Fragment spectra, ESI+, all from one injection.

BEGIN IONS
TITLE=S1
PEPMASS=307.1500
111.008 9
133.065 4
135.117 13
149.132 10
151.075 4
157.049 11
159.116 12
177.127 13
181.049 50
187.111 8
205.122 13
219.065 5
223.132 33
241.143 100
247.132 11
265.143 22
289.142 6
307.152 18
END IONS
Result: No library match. No confident formula. By mass alone: 149.132 C11H17+, 135.117 C10H15+, 111.008 C5H3O3+. Elutes at 37.1 min.

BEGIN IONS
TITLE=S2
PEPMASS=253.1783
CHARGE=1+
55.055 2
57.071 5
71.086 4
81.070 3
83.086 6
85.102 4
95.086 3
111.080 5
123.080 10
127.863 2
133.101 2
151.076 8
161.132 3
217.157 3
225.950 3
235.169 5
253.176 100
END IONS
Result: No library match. No confident formula. Neutral losses: 2 H2O to 217.157. By mass alone: 161.132 C12H17+, 133.101 C10H13+, 123.080 C8H11O+, 111.080 C7H11O+, 95.086 C7H11+, 85.102 C6H13+, 83.086 C6H11+, 71.086 C5H11+, 57.071 C4H9+. Elutes at 36.9 min.

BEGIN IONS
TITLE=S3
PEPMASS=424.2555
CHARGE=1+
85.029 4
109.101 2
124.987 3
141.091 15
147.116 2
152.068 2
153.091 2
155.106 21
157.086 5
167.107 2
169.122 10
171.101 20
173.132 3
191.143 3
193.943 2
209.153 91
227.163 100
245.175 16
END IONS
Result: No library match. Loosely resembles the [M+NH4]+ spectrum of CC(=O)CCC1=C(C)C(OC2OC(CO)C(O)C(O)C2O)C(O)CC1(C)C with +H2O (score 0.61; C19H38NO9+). Tentative formulas, best first: C19H38NO9+, score 0.46. By mass alone: 141.091 C8H13O2+. Elutes at 36.9 min.

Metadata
Source: Streptomyces coelicolor
Instrument: Diones UltiMate 3000
Preparation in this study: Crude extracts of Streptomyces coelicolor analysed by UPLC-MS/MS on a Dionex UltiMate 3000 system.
Project: Streptomyces data August 2019
